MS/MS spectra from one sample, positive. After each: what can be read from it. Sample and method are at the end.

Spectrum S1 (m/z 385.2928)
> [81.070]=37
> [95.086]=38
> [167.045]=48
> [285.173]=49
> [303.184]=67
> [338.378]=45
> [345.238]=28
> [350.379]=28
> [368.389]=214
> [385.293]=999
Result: Ion formula C20H42NaO5+; adduct and structure open. This ion alone may not settle the call. RT 394 s.

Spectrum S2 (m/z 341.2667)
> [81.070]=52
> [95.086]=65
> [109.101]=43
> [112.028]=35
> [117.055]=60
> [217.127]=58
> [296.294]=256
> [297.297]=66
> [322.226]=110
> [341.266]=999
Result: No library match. No formula scored well. Low-mass fragments fit 117.055 C5H9O3+, 109.101 C8H13+, 95.086 C7H11+, 81.070 C6H9+. RT 395 s.

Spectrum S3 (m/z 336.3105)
> [81.070]=31
> [83.086]=31
> [89.060]=702
> [90.063]=28
> [95.086]=28
> [97.101]=33
> [107.070]=54 [C4H11O3+]
> [133.086]=108
> [151.097]=999 [C6H15O4+]
> [152.100]=75
Result: Tentatively Triethylene Glycol Monododecyl Ether, CCCCCCCCCCCCOCCOCCOCCO or a related isomer (C18H38O4, [M+NH4]+). Likely class: Organooxygen compounds. Confidence 0.50. RT 395 s.
Ranked candidates for C18H38O4 [M+NH4]+: 0.50 Triethylene Glycol Monododecyl Ether, CCCCCCCCCCCCOCCOCCOCCO; 0.50 something else

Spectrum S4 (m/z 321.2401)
> [81.070]=89 [C6H9+]
> [85.101]=104 [C6H13+]
> [93.070]=58 [C7H9+]
> [95.086]=108 [C7H11+]
> [113.096]=130 [C7H13O+]
> [121.101]=57
> [159.117]=71 [C12H15+]
> [287.236]=55
> [305.247]=120
> [321.240]=999 [precursor]
Result: Likely formula C18H34O3 ([M+Na]+, ion C18H34NaO3+). This ion alone may not settle the call. Confidence 0.76. RT 396 s.

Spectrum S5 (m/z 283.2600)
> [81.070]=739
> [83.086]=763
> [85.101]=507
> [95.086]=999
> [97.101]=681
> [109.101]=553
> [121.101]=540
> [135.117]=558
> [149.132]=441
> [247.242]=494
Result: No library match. No formula scored well. Low-mass fragments fit 83.086 C6H11+, 81.070 C6H9+. RT 397 s.

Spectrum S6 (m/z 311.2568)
> [81.070]=400 [C6H9+]
> [83.086]=295 [C6H11+]
> [95.086]=413 [C7H11+]
> [97.101]=250 [C7H13+]
> [109.101]=213 [C8H13+]
> [121.101]=213
> [135.044]=911
> [161.096]=510 [C11H13O+]
> [282.315]=155
> [311.256]=999 [precursor]
Result: Ion formula C19H35O3+; adduct and structure open. Confidence 0.98. RT 397 s.

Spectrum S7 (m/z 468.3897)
> [81.070]=56 [C6H9+]
> [85.029]=391 [C4H5O2+]
> [85.101]=136 [C6H13+]
> [89.060]=999
> [133.086]=506
> [177.112]=187
> [257.252]=67
> [283.175]=203 [C12H27O7+]
> [447.346]=57
> [451.364]=146 [C24H51O7+ (NH3 lost)]
Result: Likely formula C24H50O7 ([M+NH4]+, ion C24H54NO7+). Likely class: Organooxygen compounds. Confidence 0.80. RT 398 s.
Ranked candidates for C24H50O7 [M+NH4]+: 0.34 Hexaethylene glycol monododecyl ether, CCCCCCCCCCCCOCCOCCOCCOCCOCCOCCO; 0.05 CCCCCCCCCCC(C)OCCOCCOCCOCCOCCOCCO (in silico); 0.61 something else

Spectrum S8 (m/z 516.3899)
> [85.101]=297 [C6H13+]
> [89.060]=999
> [121.065]=563 [C8H9O+]
> [133.086]=745
> [165.091]=438 [C10H13O2+]
> [177.112]=217
> [261.221]=227 [C18H29O+]
> [305.247]=314
> [359.206]=601 [C18H31O7+]
> [499.363]=273 [C28H51O7+ (NH3 lost)]
Result: Tentatively CCCCCCCCCCc1ccc(OCCOCCOCCOCCOCCOCCO)cc1 or a related isomer (C28H50O7, [M+NH4]+). Likely class: Benzene and substituted derivatives. Confidence 0.52. RT 400 s.
Ranked candidates for C28H50O7 [M+NH4]+: 0.30 CCCCCCCCCCc1ccc(OCCOCCOCCOCCOCCOCCO)cc1; 0.03 CCCCCCCC(C)(C)c1ccc(OCCOCCOCCOCCOCCOCCO)cc1 (in silico); 0.67 something else

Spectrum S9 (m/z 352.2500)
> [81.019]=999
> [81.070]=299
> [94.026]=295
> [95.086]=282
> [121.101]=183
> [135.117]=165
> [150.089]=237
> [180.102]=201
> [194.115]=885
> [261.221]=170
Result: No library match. No formula scored well. Low-mass fragments fit 95.086 C7H11+, 81.070 C6H9+. RT 400 s.

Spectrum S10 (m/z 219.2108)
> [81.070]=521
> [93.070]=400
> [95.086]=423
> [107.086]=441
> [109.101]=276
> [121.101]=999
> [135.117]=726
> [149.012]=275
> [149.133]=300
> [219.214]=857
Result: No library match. Ranked ion formulas (unconfirmed): C16H27+ (score 0.71, explains 71%). Assuming C16H27+: assigned ions: 109.101 C8H13+, 107.086 C8H11+, 95.086 C7H11+, 93.070 C7H9+, 81.070 C6H9+. RT 401 s.

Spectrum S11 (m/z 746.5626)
> [87.044]=100 [C4H7O2+]
> [89.060]=999 [C4H9O2+]
> [90.063]=48
> [131.070]=41 [C6H11O3+]
> [133.086]=729 [C6H13O3+]
> [134.089]=53
> [177.112]=227 [C8H17O4+]
> [184.073]=124 [C9H12O4+•]
> [221.139]=42 [C10H21O5+]
> [547.333]=107 [C24H51O13+]
Result: Tentative composition C37H80NO13+. Likely class: Organooxygen compounds. Confidence 0.66. RT 401 s.
Ranked candidates for C37H76O13 [M+NH4]+: 0.16 CCCCCCCCCCCCCOCCOCCOCCOCCOCCOCCOCCOCCOCCOCCOCCOCCO; 0.06 CCCCCCCCCCCC(C)OCCOCCOCCOCCOCCOCCOCCOCCOCCOCCOCCOCCO (in silico); 0.78 something else

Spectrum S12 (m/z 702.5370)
> [87.044]=81 [C4H7O2+]
> [89.060]=999 [C4H9O2+]
> [90.063]=45
> [131.070]=33
> [133.086]=714 [C6H13O3+]
> [134.089]=47
> [177.112]=225 [C8H17O4+]
> [221.139]=38
> [503.306]=130 [C22H47O12+]
> [504.310]=32
Result: Tentative composition C35H76NO12+. Confidence 0.58. RT 403 s.
Ranked candidates for C35H72O12 [M+NH4]+: 0.41 CCCCCCCCCCCCCOCCOCCOCCOCCOCCOCCOCCOCCOCCOCCOCCO; 0.59 something else

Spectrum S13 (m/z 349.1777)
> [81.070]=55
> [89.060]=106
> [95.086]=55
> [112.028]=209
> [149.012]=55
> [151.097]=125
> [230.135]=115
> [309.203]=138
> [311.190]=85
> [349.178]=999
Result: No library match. No formula scored well. Low-mass fragments fit 95.086 C7H11+, 89.060 C4H9O2+, 81.070 C6H9+. Commonly read as 89.060 (polyethylene glycol unit), though other structures fit. RT 403 s.

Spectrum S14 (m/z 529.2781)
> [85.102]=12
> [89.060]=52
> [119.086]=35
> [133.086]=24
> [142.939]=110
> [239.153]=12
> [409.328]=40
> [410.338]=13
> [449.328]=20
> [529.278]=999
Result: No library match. No formula scored well. Low-mass fragments fit 133.086 C6H13O3+, 119.086 C9H11+, 89.060 C4H9O2+, 85.102 C6H13+. Commonly read as 133.086 (polyethylene glycol unit), 89.060 (polyethylene glycol unit), though other structures fit. RT 404 s.

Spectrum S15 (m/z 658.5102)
> [87.044]=72 [C4H7O2+]
> [89.060]=999 [C4H9O2+]
> [90.063]=46
> [131.070]=28
> [133.086]=686 [C6H13O3+]
> [134.089]=48
> [177.112]=219 [C8H17O4+]
> [221.138]=32
> [459.280]=161 [C20H43O11+]
> [460.283]=45
Result: Likely formula C33H68O11 ([M+NH4]+, ion C33H72NO11+). Likely class: Organooxygen compounds. Confidence 0.78. RT 405 s.
Ranked candidates for C33H68O11 [M+NH4]+: 0.23 C13-Alcohol-10-ethoxylate, CCCCCCCCCCCCCOCCOCCOCCOCCOCCOCCOCCOCCOCCOCCO; 0.20 CCCCCCCCCCCC(C)OCCOCCOCCOCCOCCOCCOCCOCCOCCOCCO; 0.05 CC(C)CCCCCCCCCCOCCOCCOCCOCCOCCOCCOCCOCCOCCOCCO; 0.52 something else

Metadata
Organisms in the study include: Homo sapiens, Propionibacterium acnes
Instrument: Q Exactive
Preparation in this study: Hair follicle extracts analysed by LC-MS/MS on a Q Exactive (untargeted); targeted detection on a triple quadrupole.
Title: hair follicles propimycin detection
